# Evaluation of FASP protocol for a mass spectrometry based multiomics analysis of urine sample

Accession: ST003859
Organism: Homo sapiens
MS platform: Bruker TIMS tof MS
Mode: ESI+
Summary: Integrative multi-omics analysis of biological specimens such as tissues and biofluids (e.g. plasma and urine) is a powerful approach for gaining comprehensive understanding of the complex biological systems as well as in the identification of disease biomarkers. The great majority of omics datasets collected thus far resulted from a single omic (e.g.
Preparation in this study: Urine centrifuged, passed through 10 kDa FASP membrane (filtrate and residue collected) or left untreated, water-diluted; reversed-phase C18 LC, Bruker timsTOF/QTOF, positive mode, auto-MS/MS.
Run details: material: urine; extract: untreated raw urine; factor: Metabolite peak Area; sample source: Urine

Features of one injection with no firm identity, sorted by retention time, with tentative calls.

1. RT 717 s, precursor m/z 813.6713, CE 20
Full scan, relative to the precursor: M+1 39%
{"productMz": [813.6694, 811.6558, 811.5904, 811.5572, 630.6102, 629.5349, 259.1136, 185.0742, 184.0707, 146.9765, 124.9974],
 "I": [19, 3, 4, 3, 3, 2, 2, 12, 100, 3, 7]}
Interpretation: Probably SM 42:2;O2, C47H93N2O6P, as [M+H]+.

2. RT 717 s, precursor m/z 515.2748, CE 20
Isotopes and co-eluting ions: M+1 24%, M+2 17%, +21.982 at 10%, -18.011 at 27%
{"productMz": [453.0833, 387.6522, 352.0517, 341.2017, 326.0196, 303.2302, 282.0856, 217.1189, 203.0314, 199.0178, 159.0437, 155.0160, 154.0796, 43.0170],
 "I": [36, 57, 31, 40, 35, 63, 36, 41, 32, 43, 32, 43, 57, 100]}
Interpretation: Fragments with one fitting formula: 43.0170 C2H3O+.

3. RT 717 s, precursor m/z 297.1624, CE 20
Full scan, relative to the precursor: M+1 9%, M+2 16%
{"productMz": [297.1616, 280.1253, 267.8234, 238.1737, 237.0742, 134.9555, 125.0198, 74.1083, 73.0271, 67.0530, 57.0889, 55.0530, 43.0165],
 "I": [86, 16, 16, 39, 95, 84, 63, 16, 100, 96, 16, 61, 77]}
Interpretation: Fragments with one fitting formula: 73.0271 C3H5O2+, 55.0530 C4H7+, 43.0165 C2H3O+.

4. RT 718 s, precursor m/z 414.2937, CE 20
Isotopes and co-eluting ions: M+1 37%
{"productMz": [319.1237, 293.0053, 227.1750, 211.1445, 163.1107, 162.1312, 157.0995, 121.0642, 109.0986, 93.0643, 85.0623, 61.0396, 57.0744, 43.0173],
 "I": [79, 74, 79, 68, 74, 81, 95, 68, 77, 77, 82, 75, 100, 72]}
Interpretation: Fragments with one fitting formula: 43.0173 C2H3O+.

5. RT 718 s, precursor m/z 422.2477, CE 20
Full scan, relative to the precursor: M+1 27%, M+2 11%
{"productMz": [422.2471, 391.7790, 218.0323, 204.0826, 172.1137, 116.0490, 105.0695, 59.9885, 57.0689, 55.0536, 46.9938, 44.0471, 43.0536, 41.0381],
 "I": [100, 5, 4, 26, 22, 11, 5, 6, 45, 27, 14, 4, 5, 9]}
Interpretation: Fragments with one fitting formula: 57.0689 C4H9+, 55.0536 C4H7+, 43.0536 C3H7+, 41.0381 C3H5+.

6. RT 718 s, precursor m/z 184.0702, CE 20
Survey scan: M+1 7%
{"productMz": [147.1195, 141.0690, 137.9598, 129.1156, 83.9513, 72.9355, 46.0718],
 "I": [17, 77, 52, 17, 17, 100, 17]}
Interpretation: Ion formula C5H15NO4P+; adduct and structure open. May be an in-source fragment. Some main peaks are unassigned, so the spectrum may be mixed.

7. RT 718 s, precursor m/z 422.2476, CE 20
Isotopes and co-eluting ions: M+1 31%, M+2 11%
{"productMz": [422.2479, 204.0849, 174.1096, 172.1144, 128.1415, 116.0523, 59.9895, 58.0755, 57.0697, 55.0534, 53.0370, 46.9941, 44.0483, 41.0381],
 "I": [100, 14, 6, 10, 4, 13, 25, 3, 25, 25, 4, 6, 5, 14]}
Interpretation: Fragments with one fitting formula: 128.1415 C8H18N+, 57.0697 C4H9+, 55.0534 C4H7+, 44.0483 C2H6N+, 41.0381 C3H5+.

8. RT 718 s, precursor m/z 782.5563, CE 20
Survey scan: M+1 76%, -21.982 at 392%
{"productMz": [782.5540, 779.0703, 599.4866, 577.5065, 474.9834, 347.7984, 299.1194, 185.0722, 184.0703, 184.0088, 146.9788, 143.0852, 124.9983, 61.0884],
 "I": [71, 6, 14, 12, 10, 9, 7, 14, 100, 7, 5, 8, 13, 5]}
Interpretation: Tentative composition C42H82NNaO8P+. Class: Glycerophospholipids.

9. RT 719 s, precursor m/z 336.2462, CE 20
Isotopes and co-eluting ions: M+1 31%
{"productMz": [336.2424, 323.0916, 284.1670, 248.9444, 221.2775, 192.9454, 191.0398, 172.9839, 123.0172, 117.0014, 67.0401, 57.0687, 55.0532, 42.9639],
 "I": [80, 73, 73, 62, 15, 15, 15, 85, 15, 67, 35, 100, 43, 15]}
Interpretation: Fragments with one fitting formula: 57.0687 C4H9+, 55.0532 C4H7+.

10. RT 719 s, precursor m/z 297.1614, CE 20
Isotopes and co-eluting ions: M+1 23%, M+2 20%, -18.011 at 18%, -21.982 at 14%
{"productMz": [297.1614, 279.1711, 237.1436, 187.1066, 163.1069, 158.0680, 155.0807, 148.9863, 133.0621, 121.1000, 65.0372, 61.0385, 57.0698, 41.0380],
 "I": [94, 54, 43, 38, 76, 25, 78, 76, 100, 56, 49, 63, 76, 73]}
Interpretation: Fragments with one fitting formula: 57.0698 C4H9+, 41.0380 C3H5+.

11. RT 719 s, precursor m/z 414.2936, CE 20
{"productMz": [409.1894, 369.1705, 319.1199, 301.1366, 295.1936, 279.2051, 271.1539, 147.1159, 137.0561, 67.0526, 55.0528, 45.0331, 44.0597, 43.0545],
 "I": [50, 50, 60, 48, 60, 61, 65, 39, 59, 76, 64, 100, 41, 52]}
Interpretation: Fragments with one fitting formula: 55.0528 C4H7+, 45.0331 C2H5O+, 43.0545 C3H7+. Tentative formulas, best first: C21H40N3O5+ (score 0.08, explains 71%). The spectrum may be mixed.

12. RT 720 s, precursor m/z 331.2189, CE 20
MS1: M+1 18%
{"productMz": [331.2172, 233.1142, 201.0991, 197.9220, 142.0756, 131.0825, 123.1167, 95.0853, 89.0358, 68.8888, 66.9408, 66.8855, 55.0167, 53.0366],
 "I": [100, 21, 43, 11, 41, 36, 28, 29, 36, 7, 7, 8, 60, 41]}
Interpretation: Fragments with one fitting formula: 123.1167 C9H15+, 55.0167 C3H3O+. Tentative formulas, best first: C16H31N2O5+ (score 0.33, explains 67%).

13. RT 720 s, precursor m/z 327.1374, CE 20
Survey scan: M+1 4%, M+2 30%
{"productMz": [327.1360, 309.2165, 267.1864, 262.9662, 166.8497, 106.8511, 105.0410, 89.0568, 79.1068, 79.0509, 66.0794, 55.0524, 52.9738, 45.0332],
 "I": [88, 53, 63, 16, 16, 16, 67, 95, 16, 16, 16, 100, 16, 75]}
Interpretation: Fragments with one fitting formula: 55.0524 C4H7+, 45.0332 C2H5O+.

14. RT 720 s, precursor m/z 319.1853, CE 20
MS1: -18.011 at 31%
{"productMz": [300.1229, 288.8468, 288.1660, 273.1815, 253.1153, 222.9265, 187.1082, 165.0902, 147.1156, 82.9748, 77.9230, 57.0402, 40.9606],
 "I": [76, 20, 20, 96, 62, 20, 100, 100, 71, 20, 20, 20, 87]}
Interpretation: Neutral losses: CH2O2 to 273.1815. Tentative composition C19H27O4+. This scan alone may not settle the call. Some main peaks are unassigned, so the spectrum may be mixed.

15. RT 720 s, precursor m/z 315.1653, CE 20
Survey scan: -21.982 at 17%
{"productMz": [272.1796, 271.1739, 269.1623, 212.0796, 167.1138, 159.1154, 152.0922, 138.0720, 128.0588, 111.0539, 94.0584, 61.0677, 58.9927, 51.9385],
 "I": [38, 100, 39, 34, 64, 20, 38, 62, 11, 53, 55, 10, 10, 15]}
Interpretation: Neutral losses: CO2 to 271.1739, CH2O2 to 269.1623.

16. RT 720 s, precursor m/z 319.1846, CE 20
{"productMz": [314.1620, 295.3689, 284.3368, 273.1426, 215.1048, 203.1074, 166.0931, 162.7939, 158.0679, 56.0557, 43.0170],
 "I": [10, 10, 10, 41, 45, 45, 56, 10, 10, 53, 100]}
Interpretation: Neutral losses: C2H6O to 273.1426. Tentative composition C19H27O4+. This scan alone may not settle the call.

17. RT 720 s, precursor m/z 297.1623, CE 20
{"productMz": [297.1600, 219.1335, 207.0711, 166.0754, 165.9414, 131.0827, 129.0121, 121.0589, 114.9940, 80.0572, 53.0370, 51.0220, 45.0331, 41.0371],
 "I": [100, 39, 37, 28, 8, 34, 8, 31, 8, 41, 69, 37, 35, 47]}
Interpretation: Fragments with one fitting formula: 45.0331 C2H5O+, 41.0371 C3H5+.

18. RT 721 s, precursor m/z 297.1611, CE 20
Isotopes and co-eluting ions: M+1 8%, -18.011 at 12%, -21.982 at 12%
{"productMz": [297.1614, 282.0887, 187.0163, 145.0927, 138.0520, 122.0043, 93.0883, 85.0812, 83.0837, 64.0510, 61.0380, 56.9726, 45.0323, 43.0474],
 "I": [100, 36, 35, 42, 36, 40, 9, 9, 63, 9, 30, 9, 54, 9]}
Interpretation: Fragments with one fitting formula: 83.0837 C6H11+, 45.0323 C2H5O+.

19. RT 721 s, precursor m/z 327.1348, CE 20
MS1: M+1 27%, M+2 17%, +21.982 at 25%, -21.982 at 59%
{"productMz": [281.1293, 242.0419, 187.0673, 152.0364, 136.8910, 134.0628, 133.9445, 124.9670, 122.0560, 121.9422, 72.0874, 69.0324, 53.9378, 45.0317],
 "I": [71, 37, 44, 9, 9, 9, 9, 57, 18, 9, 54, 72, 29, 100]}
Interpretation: Neutral losses: CH2O2 to 281.1293. Fragments with one fitting formula: 45.0317 C2H5O+. Tentative formulas, best first: C15H23N2O4S+ (score 0.46, explains 58%).

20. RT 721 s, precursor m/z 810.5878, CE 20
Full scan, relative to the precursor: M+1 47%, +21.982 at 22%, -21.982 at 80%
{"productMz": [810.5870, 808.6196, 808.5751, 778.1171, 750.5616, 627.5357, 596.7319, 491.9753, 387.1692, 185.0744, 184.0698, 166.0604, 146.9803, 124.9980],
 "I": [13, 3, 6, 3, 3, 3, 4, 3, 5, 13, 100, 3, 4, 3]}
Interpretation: Ion formula C46H85NO8P+; adduct and structure open. This scan alone may not settle the call.

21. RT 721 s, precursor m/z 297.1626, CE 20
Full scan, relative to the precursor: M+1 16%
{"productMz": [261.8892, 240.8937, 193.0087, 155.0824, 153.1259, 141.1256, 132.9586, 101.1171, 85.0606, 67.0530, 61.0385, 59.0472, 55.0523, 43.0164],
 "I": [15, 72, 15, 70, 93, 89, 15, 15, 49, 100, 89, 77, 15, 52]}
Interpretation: Fragments with one fitting formula: 59.0472 C3H7O+, 55.0523 C4H7+, 43.0164 C2H3O+. Tentative formulas, best first: C11H25N2O7+ (score 0.32, explains 63%).

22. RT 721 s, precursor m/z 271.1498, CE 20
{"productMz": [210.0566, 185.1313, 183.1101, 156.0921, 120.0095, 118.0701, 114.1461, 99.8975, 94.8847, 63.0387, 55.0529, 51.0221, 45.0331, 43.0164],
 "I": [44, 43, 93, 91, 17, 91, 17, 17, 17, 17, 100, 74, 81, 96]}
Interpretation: Fragments with one fitting formula: 55.0529 C4H7+, 45.0331 C2H5O+, 43.0164 C2H3O+. The spectrum may be mixed.

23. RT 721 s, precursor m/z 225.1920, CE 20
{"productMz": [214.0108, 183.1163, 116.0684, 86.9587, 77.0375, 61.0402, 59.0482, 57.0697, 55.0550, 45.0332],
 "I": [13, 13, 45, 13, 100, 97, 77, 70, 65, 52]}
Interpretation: Tentatively Dicyclohexylurea, O=C(NC1CCCCC1)NC1CCCCC1 (C13H24N2O, [M+H]+). This scan alone may not settle the call.
Possible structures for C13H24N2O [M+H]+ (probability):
  Dicyclohexylurea, O=C(NC1CCCCC1)NC1CCCCC1 (56%)
  something else (44%)

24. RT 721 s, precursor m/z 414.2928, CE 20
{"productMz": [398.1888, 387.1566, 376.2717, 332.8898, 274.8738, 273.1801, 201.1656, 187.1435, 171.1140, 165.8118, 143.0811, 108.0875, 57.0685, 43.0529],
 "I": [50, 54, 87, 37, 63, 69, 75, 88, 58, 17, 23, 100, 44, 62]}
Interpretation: Fragments with one fitting formula: 57.0685 C4H9+, 43.0529 C3H7+. The spectrum may be mixed.

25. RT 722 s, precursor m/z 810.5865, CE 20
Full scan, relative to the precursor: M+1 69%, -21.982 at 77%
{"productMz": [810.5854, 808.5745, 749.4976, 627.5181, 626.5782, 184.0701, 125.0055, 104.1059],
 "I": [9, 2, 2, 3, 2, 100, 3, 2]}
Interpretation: Tentative composition C46H85NO8P+. This scan alone may not settle the call.

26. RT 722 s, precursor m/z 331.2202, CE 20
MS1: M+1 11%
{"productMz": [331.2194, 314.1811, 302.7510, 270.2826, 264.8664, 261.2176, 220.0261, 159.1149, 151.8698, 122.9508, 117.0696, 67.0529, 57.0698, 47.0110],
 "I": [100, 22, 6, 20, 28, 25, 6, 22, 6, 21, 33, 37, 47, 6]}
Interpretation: Fragments with one fitting formula: 57.0698 C4H9+. Tentative formulas, best first: C16H31N2O5+ (score 0.36, explains 62%).

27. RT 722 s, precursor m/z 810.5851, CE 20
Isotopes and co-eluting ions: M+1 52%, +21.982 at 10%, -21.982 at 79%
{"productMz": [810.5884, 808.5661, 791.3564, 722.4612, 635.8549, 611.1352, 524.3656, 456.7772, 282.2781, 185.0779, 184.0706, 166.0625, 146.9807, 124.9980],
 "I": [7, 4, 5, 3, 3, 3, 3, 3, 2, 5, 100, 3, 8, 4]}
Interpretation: Likely formula C46H84NO8P ([M+H]+, ion C46H85NO8P+). This scan alone may not settle the call.

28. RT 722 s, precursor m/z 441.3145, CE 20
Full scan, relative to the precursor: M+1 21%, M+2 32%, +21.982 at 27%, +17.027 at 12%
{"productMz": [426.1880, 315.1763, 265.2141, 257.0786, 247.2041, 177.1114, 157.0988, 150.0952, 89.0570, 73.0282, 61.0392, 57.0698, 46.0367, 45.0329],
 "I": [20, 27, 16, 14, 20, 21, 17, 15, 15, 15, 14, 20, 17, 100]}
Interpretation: Fragments with one fitting formula: 73.0282 C3H5O2+, 57.0698 C4H9+, 45.0329 C2H5O+.

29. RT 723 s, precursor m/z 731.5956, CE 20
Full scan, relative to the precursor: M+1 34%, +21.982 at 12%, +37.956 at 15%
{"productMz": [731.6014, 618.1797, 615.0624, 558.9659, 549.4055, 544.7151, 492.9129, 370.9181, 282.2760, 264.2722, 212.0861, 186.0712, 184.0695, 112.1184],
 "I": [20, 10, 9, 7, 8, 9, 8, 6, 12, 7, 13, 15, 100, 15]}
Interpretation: Fragments: 549.4055 C28H58N2O6P+, 282.2760 C18H36NO+. Tentative composition C41H84N2O6P+.
